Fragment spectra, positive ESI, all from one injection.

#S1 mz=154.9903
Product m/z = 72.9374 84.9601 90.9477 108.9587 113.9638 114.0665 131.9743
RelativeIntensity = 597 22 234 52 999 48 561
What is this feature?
Reads as inorganic or metal-containing ion. Confidence 0.80. RT 5.9 min.

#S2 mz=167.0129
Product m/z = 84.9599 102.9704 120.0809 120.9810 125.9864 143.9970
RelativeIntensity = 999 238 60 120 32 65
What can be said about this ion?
Reads as inorganic or metal-containing ion. Confidence 0.80. RT 5.9 min.

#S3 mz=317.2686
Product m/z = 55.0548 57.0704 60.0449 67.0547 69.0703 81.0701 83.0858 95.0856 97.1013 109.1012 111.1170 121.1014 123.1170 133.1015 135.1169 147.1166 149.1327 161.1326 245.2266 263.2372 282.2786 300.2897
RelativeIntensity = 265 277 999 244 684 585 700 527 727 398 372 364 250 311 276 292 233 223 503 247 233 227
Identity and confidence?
Losses from the precursor: 3 H2O to 263.2372. Ion formula C18H37O4+; adduct and structure open. Confidence 1.00. RT 5.9 min.

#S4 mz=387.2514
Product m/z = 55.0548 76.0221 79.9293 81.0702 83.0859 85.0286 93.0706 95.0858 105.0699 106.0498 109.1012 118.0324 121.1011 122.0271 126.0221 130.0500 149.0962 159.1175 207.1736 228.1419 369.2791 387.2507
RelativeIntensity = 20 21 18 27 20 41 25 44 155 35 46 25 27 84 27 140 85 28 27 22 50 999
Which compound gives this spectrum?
Ion formula probably C24H35O4+. A better scan would help confirm this. Confidence 0.83. RT 5.9 min.

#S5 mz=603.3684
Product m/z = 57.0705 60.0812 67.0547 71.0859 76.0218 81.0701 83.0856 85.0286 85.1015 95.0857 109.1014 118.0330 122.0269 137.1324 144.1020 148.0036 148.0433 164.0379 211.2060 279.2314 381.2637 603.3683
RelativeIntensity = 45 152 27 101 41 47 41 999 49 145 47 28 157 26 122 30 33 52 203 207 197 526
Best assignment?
By mass alone: 95.0857 C7H11+, 85.0286 C4H5O2+, 60.0812 C3H10N+. Possible markers: 85.0286 (the acylcarnitine marker). No formula scored well. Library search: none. RT 5.8 min.

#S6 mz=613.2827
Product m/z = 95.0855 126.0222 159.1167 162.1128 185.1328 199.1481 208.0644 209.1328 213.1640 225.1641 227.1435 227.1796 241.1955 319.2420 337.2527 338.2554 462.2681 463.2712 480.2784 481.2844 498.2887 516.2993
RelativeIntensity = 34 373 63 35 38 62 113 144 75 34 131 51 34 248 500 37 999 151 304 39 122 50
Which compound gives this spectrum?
[M+NH4]+ of C26H45NO10S2; a weak lead is 3-Sulfocholyltaurine, CC(CCC(=O)NCCS(=O)(=O)O)C1CCC2C3C(O)CC4CC(OS(=O)(=O)O)CCC4(C)C3CC(O)C12C or something close to it. Confidence 0.52. RT 6.0 min.
Chance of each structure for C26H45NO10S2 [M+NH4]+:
  0.28 3-Sulfocholyltaurine, CC(CCC(=O)NCCS(=O)(=O)O)C1CCC2C3C(O)CC4CC(OS(=O)(=O)O)CCC4(C)C3CC(O)C12C
  0.14 CC(CCC(=O)NCCS(=O)(=O)O)C1CCC2C3C(OS(=O)(=O)O)CC4CC(O)CCC4(C)C3CC(O)C12C
  0.03 CC(CCC(=O)NCCS(=O)(=O)O)C1CCC2C3C(O)CC4CC(O)CCC4(C)C3CC(OS(=O)(=O)O)C12C (in silico)
  0.55 other

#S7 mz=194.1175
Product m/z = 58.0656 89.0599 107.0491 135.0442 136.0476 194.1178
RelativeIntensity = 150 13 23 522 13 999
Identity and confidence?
Losses from the precursor: C3H9N to 135.0442. Tentatively (4-carboxyphenyl)methyl-trimethylazanium, C[N+](C)(C)Cc1ccc(C(=O)O)cc1 (C11H16NO2, [M]+). Confidence 0.58. RT 6.1 min.
Chance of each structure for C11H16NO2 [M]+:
  0.58 (4-carboxyphenyl)methyl-trimethylazanium, C[N+](C)(C)Cc1ccc(C(=O)O)cc1
  0.06 (3-carboxyphenyl)methyl-trimethylazanium, C[N+](C)(C)Cc1cccc(C(=O)O)c1
  0.36 other

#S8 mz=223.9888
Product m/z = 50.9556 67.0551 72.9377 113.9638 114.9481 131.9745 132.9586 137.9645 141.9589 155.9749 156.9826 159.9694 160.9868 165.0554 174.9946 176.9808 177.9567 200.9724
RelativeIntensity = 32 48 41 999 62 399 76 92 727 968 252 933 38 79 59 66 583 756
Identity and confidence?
Reads as inorganic or metal-containing ion. Confidence 0.80. RT 6.0 min.

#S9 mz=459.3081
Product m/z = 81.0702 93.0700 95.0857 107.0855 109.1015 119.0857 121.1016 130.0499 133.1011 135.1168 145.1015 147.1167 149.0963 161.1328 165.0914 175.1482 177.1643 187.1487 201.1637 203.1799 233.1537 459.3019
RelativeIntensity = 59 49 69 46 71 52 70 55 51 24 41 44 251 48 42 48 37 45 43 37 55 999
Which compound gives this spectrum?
By mass alone: 121.1016 C9H13+, 109.1015 C8H13+, 95.0857 C7H11+. Formula candidates: C28H43O5+, score 0.14. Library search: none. RT 6.0 min.

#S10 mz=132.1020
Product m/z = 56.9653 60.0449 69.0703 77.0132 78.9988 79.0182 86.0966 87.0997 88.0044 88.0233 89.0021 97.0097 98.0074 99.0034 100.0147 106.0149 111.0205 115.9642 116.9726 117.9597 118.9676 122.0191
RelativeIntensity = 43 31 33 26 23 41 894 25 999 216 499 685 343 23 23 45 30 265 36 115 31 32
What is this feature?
Losses from the precursor: CH2O2 to 86.0966. Ion formula C6H14NO2+; adduct and structure open. Much of the strong signal is not assigned to this ion. RT 6.2 min.

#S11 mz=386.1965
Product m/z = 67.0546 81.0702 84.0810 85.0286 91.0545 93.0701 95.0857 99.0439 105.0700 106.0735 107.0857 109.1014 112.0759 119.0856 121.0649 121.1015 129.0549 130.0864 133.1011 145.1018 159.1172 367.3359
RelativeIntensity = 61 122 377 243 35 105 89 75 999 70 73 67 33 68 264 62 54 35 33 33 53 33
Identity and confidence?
Ion formula probably C22H28NO5+. Confidence 0.78. RT 6.1 min.

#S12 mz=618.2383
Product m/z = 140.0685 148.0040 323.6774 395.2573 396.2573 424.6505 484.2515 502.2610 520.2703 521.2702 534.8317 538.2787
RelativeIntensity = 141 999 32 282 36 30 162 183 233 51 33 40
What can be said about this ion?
Main product ions: 538.2787 C26H45NNaO7S+, 521.2702 C26H42NaO9+, 520.2703 C26H43NNaO6S+, 140.0685 C5H11NNaO2+. [M+Na]+ of C26H45NO10S2; a weak lead is 3-Sulfocholyltaurine, CC(CCC(=O)NCCS(=O)(=O)O)C1CCC2C3C(O)CC4CC(OS(=O)(=O)O)CCC4(C)C3CC(O)C12C or something close to it. Confidence 0.52. RT 6.1 min.
Chance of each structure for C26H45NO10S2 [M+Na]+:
  0.14 3-Sulfocholyltaurine, CC(CCC(=O)NCCS(=O)(=O)O)C1CCC2C3C(O)CC4CC(OS(=O)(=O)O)CCC4(C)C3CC(O)C12C
  0.09 CC(CCC(=O)NCCS(=O)(=O)O)C1CCC2C3C(OS(=O)(=O)O)CC4CC(O)CCC4(C)C3CC(O)C12C
  0.07 CC(CCC(=O)NCCS(=O)(=O)O)C1CCC2C3C(OS(=O)(=O)O)C(O)C4CC(O)CCC4(C)C3CCC12C
  0.70 other

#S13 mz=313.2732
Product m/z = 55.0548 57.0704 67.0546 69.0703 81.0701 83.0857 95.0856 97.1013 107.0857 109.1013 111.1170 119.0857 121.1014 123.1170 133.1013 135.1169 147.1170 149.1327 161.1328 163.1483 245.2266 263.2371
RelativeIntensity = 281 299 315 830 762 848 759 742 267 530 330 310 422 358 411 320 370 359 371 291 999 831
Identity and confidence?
Likely the lipid FA 18:1;O methyl ester (C19H36O3, [M+H]+). Confidence 0.75. RT 6.2 min.

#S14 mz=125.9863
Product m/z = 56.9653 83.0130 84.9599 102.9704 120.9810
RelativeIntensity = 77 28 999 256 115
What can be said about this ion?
Probably not a sample metabolite as such: calcium adduct ion, CaC3H4NO2+. Confidence 0.65. RT 6.1 min.

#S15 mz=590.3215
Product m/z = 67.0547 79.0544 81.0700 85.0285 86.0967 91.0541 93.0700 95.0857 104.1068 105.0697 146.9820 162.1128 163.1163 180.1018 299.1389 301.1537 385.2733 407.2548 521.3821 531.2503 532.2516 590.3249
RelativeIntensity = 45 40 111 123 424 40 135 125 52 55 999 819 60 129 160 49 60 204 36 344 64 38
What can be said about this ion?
Losses from the precursor: C3H9N to 531.2503. Tentatively the lipid LPC 22:6 (C30H50NO7P, [M+Na]+). Confidence 0.57. RT 6.0 min.

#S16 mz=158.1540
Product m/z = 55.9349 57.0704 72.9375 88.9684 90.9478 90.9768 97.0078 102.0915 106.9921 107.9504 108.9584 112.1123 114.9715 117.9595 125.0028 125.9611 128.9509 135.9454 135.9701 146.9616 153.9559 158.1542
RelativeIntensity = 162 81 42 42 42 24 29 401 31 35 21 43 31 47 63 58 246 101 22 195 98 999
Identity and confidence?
Losses from the precursor: C2H6O to 112.1123, C4H8 to 102.0915. C9H20NO+; most likely C9H19NO as [M+H]+. No structure assigned. RT 6.2 min.

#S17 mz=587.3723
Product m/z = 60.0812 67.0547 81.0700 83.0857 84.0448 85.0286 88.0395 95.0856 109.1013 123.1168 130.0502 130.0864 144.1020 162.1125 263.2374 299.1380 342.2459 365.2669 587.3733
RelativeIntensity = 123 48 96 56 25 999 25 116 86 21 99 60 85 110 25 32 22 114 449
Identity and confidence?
By mass alone: 95.0856 C7H11+, 85.0286 C4H5O2+, 60.0812 C3H10N+. Possible markers: 85.0286 (the acylcarnitine marker). No formula scored well. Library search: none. RT 5.9 min.

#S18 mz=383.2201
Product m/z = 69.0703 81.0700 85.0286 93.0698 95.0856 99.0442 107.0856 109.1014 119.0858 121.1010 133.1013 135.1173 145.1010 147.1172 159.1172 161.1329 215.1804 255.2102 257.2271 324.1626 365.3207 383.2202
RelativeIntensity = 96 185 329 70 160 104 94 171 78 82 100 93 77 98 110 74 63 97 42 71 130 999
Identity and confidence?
Ion formula probably C22H32NaO4+. Confidence 0.76. RT 5.9 min.
Chance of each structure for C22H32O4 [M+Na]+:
  0.47 11,17-dihydroxy-6-methylpregn-4-ene-3,20-dione, CC(=O)C1(O)CCC2C3CC(C)C4=CC(=O)CCC4(C)C3C(O)CC21C
  0.05 CC12CCC(O)CC1=CCC1C2CCC2(C)C3C4CCC3OC12C(O)O4
  0.48 other

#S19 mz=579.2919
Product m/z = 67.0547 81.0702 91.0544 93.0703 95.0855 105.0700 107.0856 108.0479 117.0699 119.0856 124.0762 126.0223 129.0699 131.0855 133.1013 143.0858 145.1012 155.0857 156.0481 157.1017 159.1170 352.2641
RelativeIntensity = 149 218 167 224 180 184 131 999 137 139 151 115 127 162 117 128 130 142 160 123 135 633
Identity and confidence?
Ion formula probably C27H48O11P+. Another ion of the same compound would help confirm this. Confidence 0.62. RT 5.9 min.

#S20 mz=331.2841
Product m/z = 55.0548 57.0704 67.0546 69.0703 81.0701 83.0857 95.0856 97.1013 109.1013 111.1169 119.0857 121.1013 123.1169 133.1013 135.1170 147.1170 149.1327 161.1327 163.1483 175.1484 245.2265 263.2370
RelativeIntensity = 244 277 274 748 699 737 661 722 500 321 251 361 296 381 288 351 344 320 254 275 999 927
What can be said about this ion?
[M+H]+ of C19H38O4; a weak lead is methyl 10,18-dihydroxyoctadecanoate, COC(=O)CCCCCCCCC(O)CCCCCCCCO or something close to it. Confidence 0.51. RT 6.2 min.
Chance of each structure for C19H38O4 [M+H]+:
  0.18 methyl 9,18-dihydroxyoctadecanoate, COC(=O)CCCCCCCC(O)CCCCCCCCCO
  0.16 methyl 10,18-dihydroxyoctadecanoate, COC(=O)CCCCCCCCC(O)CCCCCCCCO
  0.04 methyl 9,10-dihydroxyoctadecanoate, CCCCCCCCC(O)C(O)CCCCCCCC(=O)OC
  0.62 other

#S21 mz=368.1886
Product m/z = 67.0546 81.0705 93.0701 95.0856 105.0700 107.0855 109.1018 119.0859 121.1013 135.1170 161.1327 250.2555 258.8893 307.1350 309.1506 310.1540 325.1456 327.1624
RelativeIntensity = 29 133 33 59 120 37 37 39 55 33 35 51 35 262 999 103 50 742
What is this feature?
Ion formula probably C19H30NO4S+. This spectrum alone may not be enough to confirm it. Confidence 0.59. RT 6.2 min.

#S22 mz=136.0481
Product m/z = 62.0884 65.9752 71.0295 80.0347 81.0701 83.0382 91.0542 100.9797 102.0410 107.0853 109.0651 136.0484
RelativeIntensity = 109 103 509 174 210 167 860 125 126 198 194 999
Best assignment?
Ion formula probably C4H7N3NaO+. Another ion of the same compound would help confirm this. RT 6.0 min.
